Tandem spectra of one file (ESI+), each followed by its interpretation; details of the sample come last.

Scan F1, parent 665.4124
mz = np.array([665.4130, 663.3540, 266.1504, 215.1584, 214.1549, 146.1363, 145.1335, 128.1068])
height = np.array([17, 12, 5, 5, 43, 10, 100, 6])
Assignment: Low-mass fragments fit 145.1335 C7H17N2O+, 128.1068 C7H14NO+. Formula: undetermined. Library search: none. Elutes at 659 s.

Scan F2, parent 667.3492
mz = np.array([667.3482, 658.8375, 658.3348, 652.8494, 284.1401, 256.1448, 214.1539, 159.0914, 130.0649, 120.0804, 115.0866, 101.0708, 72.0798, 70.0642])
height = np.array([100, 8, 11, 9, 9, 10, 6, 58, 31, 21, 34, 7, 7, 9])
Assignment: Low-mass fragments fit 159.0914 C10H11N2+, 130.0649 C9H8N+, 120.0804 C8H10N+, 115.0866 C5H11N2O+, 101.0708 C4H9N2O+, 72.0798 C4H10N+, 70.0642 C4H8N+. Formula: undetermined. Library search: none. Elutes at 670 s.

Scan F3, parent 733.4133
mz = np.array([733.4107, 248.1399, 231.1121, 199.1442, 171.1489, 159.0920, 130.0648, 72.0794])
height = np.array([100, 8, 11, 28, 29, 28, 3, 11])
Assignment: Low-mass fragments fit 171.1489 C9H19N2O+, 130.0648 C9H8N+. Formula: undetermined. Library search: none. Elutes at 678 s.

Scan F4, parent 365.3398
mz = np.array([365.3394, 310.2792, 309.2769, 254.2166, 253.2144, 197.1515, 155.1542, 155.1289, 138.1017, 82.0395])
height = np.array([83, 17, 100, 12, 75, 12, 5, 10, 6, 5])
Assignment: Mass differences fit C4H8 to 309.2769. Low-mass fragments fit 155.1542 C9H19N2+, 138.1017 C7H12N3+. Formula candidates: C24H45O2+ 0.20. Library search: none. Elutes at 828 s.

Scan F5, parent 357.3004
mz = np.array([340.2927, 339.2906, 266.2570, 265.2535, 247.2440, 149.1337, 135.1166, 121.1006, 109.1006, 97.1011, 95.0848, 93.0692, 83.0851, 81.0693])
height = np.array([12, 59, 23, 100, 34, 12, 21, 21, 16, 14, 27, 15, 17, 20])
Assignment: Ion formula C21H41O4+; adduct and structure open. Elutes at 896 s.

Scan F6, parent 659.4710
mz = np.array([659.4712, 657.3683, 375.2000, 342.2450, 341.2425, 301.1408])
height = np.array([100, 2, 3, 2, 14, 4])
assignment = ["C32H63N6O8+ (precursor)", "", "C18H31O8+", "", "", ""]
Assignment: Ion C32H63N6O8+, likely [M+H]+ of C32H62N6O8; structure open. Estimated probability 0.78. Elutes at 1023 s.
Structure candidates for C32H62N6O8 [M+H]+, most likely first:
- CCC(C)CCCCC(=O)N(O)CCCCCNC(=O)CCC(=O)N(O)CCCCCNC(=O)CCC(=O)N(O)CCCCCN, p=43%
- other, p=57%

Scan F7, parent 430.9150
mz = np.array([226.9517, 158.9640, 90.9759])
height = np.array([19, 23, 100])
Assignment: Reads as salt cluster ion (C6H6O12Na7+). Estimated probability 0.84. Elutes at 1303 s.

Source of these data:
Species: Burkholderia cenocepacia
Acquired on: impact II
Preparation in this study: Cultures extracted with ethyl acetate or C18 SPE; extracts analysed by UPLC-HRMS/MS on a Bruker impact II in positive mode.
Method: positive mode, impact II
Strain: J2315
Medium: synthetic CF sputum medium (SCFM2)
Study: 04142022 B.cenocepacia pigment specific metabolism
